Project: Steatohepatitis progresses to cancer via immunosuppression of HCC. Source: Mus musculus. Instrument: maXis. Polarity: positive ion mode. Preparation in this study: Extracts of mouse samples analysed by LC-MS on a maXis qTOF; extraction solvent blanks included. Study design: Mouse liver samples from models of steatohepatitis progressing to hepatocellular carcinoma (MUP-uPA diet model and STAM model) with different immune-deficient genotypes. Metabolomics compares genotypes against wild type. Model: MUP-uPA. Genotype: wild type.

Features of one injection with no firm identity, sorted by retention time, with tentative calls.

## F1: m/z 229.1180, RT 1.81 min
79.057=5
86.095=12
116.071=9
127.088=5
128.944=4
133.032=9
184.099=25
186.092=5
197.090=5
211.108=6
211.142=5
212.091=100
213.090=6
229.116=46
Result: Ion C10H17N2O4+, likely [M+H]+ of C10H16N2O4; structure open. Likely class: Carboxylic acids and derivatives. A better scan would help confirm this. Estimated probability 0.92.
Chance of each structure for C10H16N2O4 [M+H]+: NC(=O)CCCC(=O)N1CCCC1C(=O)O (in silico): 0.18 | something else: 0.82
Peak formulas, by exact mass: m/z 116.071 C5H10NO2+ | m/z 211.108 C10H15N2O3+ loss of H2O | m/z 212.091 C10H14NO4+ loss of NH3 | m/z 229.116 C10H17N2O4+ precursor

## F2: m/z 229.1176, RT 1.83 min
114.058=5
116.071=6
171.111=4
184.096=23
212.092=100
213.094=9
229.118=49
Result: Ion C10H17N2O4+, likely [M+H]+ of C10H16N2O4; structure open. Likely class: Carboxylic acids and derivatives. A better scan would help confirm this. Estimated probability 0.92.
Chance of each structure for C10H16N2O4 [M+H]+: NC(=O)CCCC(=O)N1CCCC1C(=O)O (in silico): 0.18 | something else: 0.82
Peak formulas, by exact mass: m/z 116.071 C5H10NO2+ | m/z 184.096 C9H14NO3+ loss of CH3NO | m/z 212.092 C10H14NO4+ loss of NH3 | m/z 229.118 C10H17N2O4+ precursor

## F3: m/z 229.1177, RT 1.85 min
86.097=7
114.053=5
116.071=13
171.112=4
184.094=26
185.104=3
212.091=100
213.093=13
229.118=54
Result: Ion C10H17N2O4+, likely [M+H]+ of C10H16N2O4; structure open. Likely class: Carboxylic acids and derivatives. A better scan would help confirm this. Estimated probability 0.92.
Chance of each structure for C10H16N2O4 [M+H]+: NC(=O)CCCC(=O)N1CCCC1C(=O)O (in silico): 0.18 | something else: 0.82
Peak formulas, by exact mass: m/z 86.097 C5H12N+ | m/z 116.071 C5H10NO2+ | m/z 212.091 C10H14NO4+ loss of NH3 | m/z 229.118 C10H17N2O4+ precursor

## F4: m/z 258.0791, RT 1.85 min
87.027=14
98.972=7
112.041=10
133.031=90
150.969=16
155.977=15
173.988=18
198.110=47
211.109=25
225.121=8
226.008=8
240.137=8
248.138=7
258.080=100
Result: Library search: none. No formula scored well.

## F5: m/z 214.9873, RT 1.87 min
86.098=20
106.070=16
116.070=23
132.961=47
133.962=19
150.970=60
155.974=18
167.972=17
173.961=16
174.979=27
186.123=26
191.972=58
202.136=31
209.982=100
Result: Reads as inorganic or metal-containing ion. A better scan would help confirm this. Estimated probability 0.78.

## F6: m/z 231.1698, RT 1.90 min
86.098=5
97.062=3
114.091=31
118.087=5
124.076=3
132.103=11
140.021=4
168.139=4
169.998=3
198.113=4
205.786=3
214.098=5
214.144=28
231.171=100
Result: Ion C11H23N2O3+, likely [M+H]+ of C11H22N2O3; structure open. Estimated probability 0.83.
Peak formulas, by exact mass: m/z 114.091 C6H12NO+ | m/z 124.076 C7H10NO+ | m/z 168.139 C10H18NO+ loss of CH5NO2 | m/z 214.144 C11H20NO3+ loss of NH3 | m/z 231.171 C11H23N2O3+ precursor

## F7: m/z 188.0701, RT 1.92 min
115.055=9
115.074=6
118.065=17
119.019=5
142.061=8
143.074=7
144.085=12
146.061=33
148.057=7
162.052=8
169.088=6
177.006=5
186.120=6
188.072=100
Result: Composition C11H10NO2+; not identified further.

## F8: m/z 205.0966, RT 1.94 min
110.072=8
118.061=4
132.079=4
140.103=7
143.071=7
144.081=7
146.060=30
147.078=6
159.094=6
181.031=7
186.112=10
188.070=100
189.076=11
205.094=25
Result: [M+H]+ of C11H12N2O2, probably Tryptophan, NC(Cc1c[nH]c2ccccc12)C(=O)O. Likely class: Indoles and derivatives. A better scan would help confirm this. Estimated probability 0.81.
Chance of each structure for C11H12N2O2 [M+H]+: Tryptophan, NC(Cc1c[nH]c2ccccc12)C(=O)O: 0.81 | something else: 0.19
Peak formulas, by exact mass: m/z 144.081 C10H10N+ loss of CH3NO2 | m/z 146.060 C9H8NO+ loss of C2H5NO | m/z 188.070 C11H10NO2+ loss of NH3

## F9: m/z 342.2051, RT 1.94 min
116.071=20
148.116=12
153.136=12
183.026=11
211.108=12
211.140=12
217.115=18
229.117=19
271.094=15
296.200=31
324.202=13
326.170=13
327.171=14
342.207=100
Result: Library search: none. No formula scored well. Mass differences fit CH2O2 to 296.200. Small ions: 116.071 C5H10NO2+.

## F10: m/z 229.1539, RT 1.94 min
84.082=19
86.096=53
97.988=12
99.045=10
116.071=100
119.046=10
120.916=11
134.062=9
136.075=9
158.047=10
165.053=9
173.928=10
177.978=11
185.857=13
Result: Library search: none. Formula candidates: C11H21N2O3+ 0.14. Small ions: 116.071 C5H10NO2+, 86.096 C5H12N+. Possible markers: 86.096 (leucine or isoleucine immonium).

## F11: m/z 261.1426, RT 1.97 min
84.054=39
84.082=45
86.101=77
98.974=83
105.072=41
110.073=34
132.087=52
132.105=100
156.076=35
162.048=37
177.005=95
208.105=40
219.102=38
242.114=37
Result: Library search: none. No formula scored well.

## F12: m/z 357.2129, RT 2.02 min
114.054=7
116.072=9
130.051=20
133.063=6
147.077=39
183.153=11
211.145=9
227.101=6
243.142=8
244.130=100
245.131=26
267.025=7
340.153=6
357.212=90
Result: Tentative composition C16H29N4O5+. Estimated probability 0.58.
Chance of each structure for C16H28N4O5 [M+H]+: Ile-Pro-Gln, CCC(C)C(N)C(=O)N1CCCC1C(=O)NC(CCC(N)=O)C(=O)O: 0.21 | Leu-Pro-Gln, CC(C)CC(N)C(=O)N1CCCC1C(=O)NC(CCC(N)=O)C(=O)O: 0.07 | something else: 0.72
Peak formulas, by exact mass: m/z 116.072 C5H10NO2+ | m/z 130.051 C5H8NO3+ | m/z 147.077 C5H11N2O3+ | m/z 211.145 C11H19N2O2+ | m/z 244.130 C10H18N3O4+ | m/z 357.212 C16H29N4O5+ precursor

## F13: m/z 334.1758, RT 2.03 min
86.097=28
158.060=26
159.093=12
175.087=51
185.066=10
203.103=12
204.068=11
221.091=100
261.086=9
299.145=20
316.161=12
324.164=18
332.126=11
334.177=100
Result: Ion C17H24N3O4+, likely [M+H]+ of C17H23N3O4; structure open. Likely class: Carboxylic acids and derivatives. Estimated probability 0.83.
Peak formulas, by exact mass: m/z 158.060 C10H8NO+ | m/z 175.087 C10H11N2O+ | m/z 203.103 C8H15N2O4+ | m/z 204.068 C14H8N2+• | m/z 221.091 C11H13N2O3+ | m/z 261.086 C13H13N2O4+ loss of C4H11N | m/z 334.177 C17H24N3O4+ precursor

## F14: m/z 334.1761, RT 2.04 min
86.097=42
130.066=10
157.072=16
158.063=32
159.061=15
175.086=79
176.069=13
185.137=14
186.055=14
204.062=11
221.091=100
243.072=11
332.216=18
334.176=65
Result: Tentative composition C17H24N3O4+. Likely class: Carboxylic acids and derivatives. Estimated probability 0.59.
Peak formulas, by exact mass: m/z 86.097 C5H12N+ | m/z 130.066 C9H8N+ | m/z 175.086 C10H11N2O+ | m/z 186.055 C11H8NO2+ | m/z 221.091 C11H13N2O3+ | m/z 334.176 C17H24N3O4+ precursor

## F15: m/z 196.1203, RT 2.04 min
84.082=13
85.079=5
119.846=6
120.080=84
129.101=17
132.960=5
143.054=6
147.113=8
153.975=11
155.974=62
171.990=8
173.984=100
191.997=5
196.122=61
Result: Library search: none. No formula scored well. Small ions: 120.080 C8H10N+. Possible markers: 120.080 (phenylalanine immonium).

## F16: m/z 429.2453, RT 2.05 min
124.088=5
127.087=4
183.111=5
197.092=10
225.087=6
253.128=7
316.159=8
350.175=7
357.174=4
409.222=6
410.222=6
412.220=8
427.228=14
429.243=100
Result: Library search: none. Formula candidates: C18H33N6O6+ 0.28; C17H37N2O10+ 0.14. Mass differences fit NH3 to 412.220. Small ions: 127.087 C6H11N2O+.

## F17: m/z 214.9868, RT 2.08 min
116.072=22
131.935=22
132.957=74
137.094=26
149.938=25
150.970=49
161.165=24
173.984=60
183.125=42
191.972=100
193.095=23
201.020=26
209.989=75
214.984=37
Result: Reads as inorganic or metal-containing ion. A better scan would help confirm this. Estimated probability 0.78.

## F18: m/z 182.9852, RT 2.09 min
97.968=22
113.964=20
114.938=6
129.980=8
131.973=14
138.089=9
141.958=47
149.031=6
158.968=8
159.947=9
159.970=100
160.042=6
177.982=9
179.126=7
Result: Reads as inorganic or metal-containing ion. Estimated probability 0.80.

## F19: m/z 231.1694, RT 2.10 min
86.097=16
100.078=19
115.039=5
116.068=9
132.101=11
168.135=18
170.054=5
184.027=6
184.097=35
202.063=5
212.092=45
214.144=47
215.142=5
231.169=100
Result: Composition C11H23N2O3+; not identified further. A better scan would help confirm this.

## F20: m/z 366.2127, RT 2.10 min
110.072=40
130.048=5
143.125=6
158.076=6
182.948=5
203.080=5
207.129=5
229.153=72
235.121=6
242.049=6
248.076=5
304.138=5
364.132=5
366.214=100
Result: Ion C17H28N5O4+, likely [M+H]+ of C17H27N5O4; structure open. Estimated probability 0.73.
Chance of each structure for C17H27N5O4 [M+H]+: CCC(C)C(NC(=O)C1CCCN1C(=O)C(N)Cc1cnc[nH]1)C(=O)O: 0.21 | CC(C)CC(NC(=O)C1CCCN1C(=O)C(N)Cc1cnc[nH]1)C(=O)O: 0.14 | COC(=O)C(NC(=O)C1CCCN1C(=O)C(N)Cc1cnc[nH]1)C(C)C (in silico): 0.05 | something else: 0.60
Peak formulas, by exact mass: m/z 110.072 C5H8N3+ | m/z 366.214 C17H28N5O4+ precursor

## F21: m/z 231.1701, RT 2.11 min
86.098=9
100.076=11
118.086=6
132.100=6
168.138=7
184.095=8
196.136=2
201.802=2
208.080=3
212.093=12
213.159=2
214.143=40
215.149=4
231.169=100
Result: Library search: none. No formula scored well. Mass differences fit NH3 to 214.143. Small ions: 118.086 C5H12NO2+.

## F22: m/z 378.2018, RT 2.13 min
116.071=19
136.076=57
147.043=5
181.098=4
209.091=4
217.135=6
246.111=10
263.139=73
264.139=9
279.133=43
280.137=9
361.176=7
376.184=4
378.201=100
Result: [M+H]+ of C19H27N3O5; a weak lead is Val-Tyr-Pro, CC(C)C(N)C(=O)NC(Cc1ccc(O)cc1)C(=O)N1CCCC1C(=O)O or something close to it. Likely class: Carboxylic acids and derivatives. Estimated probability 0.52.
Chance of each structure for C19H27N3O5 [M+H]+: Val-Tyr-Pro, CC(C)C(N)C(=O)NC(Cc1ccc(O)cc1)C(=O)N1CCCC1C(=O)O: 0.13 | NCCCCC(=O)NC(Cc1ccc(O)cc1)C(=O)N1CCCC1C(=O)O (in silico): 0.11 | Tyr-Val-Pro, CC(C)C(NC(=O)C(N)Cc1ccc(O)cc1)C(=O)N1CCCC1C(=O)O: 0.07 | something else: 0.69
Peak formulas, by exact mass: m/z 116.071 C5H10NO2+ | m/z 136.076 C8H10NO+ | m/z 209.091 C10H13N2O3+ | m/z 217.135 C13H17N2O+ | m/z 263.139 C14H19N2O3+ | m/z 264.139 C18H18NO+ | m/z 279.133 C14H19N2O4+ loss of C5H9NO | m/z 361.176 C19H25N2O5+ loss of NH3 | m/z 378.201 C19H28N3O5+ precursor

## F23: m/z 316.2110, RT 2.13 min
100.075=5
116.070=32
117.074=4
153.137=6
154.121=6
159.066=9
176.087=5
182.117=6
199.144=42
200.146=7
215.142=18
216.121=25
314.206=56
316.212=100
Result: Tentative composition C16H30NO5+. A better scan would help confirm this.

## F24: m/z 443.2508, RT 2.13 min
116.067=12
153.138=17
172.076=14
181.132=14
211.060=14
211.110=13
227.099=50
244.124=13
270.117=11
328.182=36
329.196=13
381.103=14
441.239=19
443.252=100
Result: Tentative composition C20H35N4O7+. A better scan would help confirm this.

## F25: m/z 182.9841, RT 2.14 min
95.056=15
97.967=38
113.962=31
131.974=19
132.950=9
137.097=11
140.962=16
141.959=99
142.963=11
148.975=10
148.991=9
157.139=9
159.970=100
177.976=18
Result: Reads as inorganic or metal-containing ion. Estimated probability 0.80.

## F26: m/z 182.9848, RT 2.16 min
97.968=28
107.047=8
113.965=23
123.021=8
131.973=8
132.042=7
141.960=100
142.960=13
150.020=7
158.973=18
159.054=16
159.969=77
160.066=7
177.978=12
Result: Reads as inorganic or metal-containing ion. Estimated probability 0.80.

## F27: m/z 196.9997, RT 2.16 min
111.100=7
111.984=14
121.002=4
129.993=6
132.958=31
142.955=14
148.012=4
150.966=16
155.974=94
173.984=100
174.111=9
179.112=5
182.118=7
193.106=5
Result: Reads as inorganic or metal-containing ion. Estimated probability 0.80.

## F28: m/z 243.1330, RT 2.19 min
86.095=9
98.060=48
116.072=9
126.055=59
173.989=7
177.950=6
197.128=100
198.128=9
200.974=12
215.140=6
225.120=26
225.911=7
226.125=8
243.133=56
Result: Ion C11H19N2O4+, likely [M+H]+ of C11H18N2O4; structure open. Likely class: Carboxylic acids and derivatives. A better scan would help confirm this. Estimated probability 0.74.
Peak formulas, by exact mass: m/z 98.060 C5H8NO+ | m/z 126.055 C6H8NO2+ | m/z 197.128 C10H17N2O2+ loss of CH2O2 | m/z 243.133 C11H19N2O4+ precursor

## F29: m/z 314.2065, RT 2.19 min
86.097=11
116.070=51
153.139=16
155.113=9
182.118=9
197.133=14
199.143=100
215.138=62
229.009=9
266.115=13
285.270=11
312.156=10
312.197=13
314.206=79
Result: Tentative composition C15H28N3O4+. A better scan would help confirm this.
